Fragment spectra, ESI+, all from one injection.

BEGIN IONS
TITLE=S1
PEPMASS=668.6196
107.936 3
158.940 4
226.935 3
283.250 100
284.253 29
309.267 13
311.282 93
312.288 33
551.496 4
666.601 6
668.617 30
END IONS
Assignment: Tentative composition C41H82NO5+. The call may need more than this one scan. Elutes at 526 s.

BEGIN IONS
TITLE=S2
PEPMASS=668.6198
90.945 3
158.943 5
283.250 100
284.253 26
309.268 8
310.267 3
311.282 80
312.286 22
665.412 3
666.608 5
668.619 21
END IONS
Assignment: Tentative composition C41H82NO5+. The call may need more than this one scan. Elutes at 528 s.

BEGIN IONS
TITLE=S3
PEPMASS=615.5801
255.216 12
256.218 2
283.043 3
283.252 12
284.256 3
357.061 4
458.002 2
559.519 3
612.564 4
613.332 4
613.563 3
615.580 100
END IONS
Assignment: Tentative composition C38H76N2NaO2+. A better scan would help confirm this. Elutes at 529 s.

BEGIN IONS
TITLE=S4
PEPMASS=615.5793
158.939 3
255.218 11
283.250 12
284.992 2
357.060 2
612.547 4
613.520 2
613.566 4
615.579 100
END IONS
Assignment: Tentative composition C38H76N2NaO2+. A better scan would help confirm this. Elutes at 531 s.

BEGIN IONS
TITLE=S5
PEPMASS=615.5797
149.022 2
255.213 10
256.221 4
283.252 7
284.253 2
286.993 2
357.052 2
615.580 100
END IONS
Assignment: Tentative composition C38H76N2NaO2+. A better scan would help confirm this. Elutes at 532 s.

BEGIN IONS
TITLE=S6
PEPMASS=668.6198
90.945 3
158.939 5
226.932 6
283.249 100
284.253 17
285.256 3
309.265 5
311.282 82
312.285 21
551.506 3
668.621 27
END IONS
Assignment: Tentative composition C41H82NO5+. The call may need more than this one scan. Elutes at 532 s.

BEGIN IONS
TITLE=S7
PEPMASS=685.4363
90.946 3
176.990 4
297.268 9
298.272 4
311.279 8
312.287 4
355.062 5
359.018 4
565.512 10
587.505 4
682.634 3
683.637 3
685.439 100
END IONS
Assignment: Tentative composition C42H63NaO4P+. Another ion of the same compound would help confirm this. Elutes at 542 s.

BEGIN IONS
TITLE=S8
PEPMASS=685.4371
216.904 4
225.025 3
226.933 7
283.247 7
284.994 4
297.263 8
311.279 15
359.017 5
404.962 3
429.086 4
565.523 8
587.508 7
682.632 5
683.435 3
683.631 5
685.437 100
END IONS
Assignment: Tentative composition C42H63NaO4P+. Another ion of the same compound would help confirm this. Elutes at 544 s.

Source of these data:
Mass spectrometer: impact HD
Preparation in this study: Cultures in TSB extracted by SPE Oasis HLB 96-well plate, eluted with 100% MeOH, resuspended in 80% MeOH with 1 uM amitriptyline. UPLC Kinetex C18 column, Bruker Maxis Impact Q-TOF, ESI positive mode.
Sample: run type: pooled QC
Project: Human Skin Microbiome Isolates
